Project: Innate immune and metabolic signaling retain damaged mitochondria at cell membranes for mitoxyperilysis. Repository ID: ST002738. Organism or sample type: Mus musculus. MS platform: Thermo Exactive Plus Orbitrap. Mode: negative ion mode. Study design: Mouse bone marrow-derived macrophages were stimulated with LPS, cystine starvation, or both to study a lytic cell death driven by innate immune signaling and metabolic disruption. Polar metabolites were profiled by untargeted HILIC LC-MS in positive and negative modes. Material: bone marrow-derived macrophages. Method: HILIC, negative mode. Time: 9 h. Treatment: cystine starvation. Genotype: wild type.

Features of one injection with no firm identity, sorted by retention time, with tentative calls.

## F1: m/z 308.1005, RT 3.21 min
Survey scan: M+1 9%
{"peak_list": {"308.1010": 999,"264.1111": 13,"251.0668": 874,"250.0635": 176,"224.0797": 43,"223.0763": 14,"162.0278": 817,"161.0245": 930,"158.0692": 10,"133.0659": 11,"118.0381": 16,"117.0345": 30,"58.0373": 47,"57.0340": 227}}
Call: Composition C19H15O4-; not identified further. The selected precursor is its M+1 isotope peak.

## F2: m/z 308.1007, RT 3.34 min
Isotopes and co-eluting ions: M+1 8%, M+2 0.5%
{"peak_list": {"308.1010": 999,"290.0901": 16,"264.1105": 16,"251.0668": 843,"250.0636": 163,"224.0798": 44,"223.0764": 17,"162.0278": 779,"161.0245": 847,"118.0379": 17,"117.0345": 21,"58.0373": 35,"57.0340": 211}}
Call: Composition C19H15O4-; not identified further. The selected precursor is its M+1 isotope peak.

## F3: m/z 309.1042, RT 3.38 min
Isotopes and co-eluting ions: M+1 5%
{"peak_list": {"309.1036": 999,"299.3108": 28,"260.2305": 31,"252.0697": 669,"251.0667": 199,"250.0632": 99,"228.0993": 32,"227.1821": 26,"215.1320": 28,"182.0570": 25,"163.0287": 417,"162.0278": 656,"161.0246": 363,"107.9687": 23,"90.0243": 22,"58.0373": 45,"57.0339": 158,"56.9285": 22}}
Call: Ion formula probably C19H15O4-. The selected precursor is its M+2 isotope peak.

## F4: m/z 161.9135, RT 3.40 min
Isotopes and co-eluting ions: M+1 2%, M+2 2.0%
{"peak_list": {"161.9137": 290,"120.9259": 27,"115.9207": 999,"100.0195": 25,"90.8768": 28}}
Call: Reads as inorganic or metal-containing ion.

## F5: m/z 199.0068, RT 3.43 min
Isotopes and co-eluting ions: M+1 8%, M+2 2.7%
{"peak_list": {"199.0072": [999, "precursor"],"171.1442": 27,"153.9978": 24,"135.0452": [157, "C8H7O2- (O2S lost)"],"51.9307": 19}}
Call: C8H7O4S-; most likely C8H8O4S as [M-H]-. No structure assigned.
Ranked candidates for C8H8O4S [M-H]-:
  4-acetylbenzenesulfonic acid, CC(=O)c1ccc(S(=O)(=O)O)cc1: 0.22
  not listed: 0.78

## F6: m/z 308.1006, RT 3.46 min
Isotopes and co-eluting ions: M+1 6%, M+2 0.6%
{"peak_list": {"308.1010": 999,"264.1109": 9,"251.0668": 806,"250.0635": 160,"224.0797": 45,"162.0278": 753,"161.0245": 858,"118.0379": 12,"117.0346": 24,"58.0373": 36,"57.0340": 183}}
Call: Composition C19H15O4-; not identified further. The selected precursor is its M+1 isotope peak.

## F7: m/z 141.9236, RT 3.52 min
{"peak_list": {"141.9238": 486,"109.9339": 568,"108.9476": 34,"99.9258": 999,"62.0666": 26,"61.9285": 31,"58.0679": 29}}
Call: Reads as inorganic or metal-containing ion. A better scan would help confirm this.

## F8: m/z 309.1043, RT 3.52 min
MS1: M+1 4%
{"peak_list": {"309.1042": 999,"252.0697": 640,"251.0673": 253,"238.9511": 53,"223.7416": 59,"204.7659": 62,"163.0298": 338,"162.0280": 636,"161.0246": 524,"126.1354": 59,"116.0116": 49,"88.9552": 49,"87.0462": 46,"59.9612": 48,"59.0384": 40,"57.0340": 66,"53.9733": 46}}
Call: Ion formula probably C19H15O4-. The selected precursor is its M+2 isotope peak.

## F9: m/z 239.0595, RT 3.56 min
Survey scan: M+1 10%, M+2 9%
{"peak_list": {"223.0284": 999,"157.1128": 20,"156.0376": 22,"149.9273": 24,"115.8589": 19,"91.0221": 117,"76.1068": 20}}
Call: Ranked ion formulas (unconfirmed): C8H15O6S-, score 0.87; C11H12ClN2O2-, score 0.13. The first would be C8H16O6S as [M-H]-. Assuming C8H15O6S-: assigned ions: 223.0284 C7H11O6S-, 91.0221 C3H7OS-. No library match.

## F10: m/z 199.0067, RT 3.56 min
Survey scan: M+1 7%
{"peak_list": {"199.0072": [999, "precursor"],"195.8480": 24,"186.9147": 27,"186.9058": 24,"156.0629": 23,"135.0453": [168, "C8H7O2- (O2S lost)"],"107.0270": 25,"66.0913": 20}}
Call: C8H7O4S-; most likely C8H8O4S as [M-H]-. No structure assigned. A better scan would help confirm this.
Ranked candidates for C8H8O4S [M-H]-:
  4-acetylbenzenesulfonic acid, CC(=O)c1ccc(S(=O)(=O)O)cc1: 0.16
  O=S1(=O)CCc2ccc(O)cc2O1: 0.03
  not listed: 0.81

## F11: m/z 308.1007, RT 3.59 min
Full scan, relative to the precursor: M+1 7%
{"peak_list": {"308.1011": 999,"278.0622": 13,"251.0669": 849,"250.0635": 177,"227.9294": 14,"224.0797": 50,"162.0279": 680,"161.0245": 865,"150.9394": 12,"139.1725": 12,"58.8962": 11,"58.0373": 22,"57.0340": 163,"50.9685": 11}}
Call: Composition C19H15O4-; not identified further. The selected precursor is its M+1 isotope peak.

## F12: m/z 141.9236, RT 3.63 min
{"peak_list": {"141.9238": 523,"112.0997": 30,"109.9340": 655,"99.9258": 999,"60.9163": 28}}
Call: Reads as inorganic or metal-containing ion. A better scan would help confirm this.

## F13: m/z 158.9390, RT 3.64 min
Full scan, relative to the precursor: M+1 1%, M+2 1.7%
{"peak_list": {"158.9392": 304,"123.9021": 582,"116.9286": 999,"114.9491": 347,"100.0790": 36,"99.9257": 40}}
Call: Reads as inorganic or metal-containing ion.

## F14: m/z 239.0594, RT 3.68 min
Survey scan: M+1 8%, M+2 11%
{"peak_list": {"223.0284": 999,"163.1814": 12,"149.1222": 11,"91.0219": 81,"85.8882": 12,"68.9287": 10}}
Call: Ranked ion formulas (unconfirmed): C8H15O6S-, score 0.87; C11H12ClN2O2-, score 0.13. The first would be C8H16O6S as [M-H]-. Assuming C8H15O6S-: fragment formulas: 223.0284 C7H11O6S-, 91.0219 C3H7OS-. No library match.

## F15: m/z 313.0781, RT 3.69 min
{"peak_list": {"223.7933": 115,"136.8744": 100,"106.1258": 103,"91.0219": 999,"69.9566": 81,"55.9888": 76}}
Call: Ranked ion formulas (unconfirmed): C11H21O6S2-, score 0.12. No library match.

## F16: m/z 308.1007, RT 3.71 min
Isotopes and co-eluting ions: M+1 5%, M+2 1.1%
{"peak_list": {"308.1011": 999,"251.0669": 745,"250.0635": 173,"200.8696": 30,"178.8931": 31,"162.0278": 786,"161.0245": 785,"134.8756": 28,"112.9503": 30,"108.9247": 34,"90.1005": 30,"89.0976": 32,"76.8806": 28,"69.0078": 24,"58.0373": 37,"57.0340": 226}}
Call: Composition C19H15O4-; not identified further. The selected precursor is its M+1 isotope peak.

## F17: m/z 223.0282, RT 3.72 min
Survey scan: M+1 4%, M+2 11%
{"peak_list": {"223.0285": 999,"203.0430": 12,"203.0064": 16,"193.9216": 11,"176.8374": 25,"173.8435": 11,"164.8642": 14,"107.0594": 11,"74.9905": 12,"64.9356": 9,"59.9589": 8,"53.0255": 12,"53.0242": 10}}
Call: Composition C7H11O6S-; not identified further. A better scan would help confirm this.

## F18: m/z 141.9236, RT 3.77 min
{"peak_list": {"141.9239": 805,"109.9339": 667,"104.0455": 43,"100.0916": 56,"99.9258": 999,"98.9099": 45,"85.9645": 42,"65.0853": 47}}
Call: Reads as inorganic or metal-containing ion.

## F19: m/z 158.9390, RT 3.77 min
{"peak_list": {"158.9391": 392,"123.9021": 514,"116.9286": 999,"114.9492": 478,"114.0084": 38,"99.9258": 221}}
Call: Reads as inorganic or metal-containing ion.
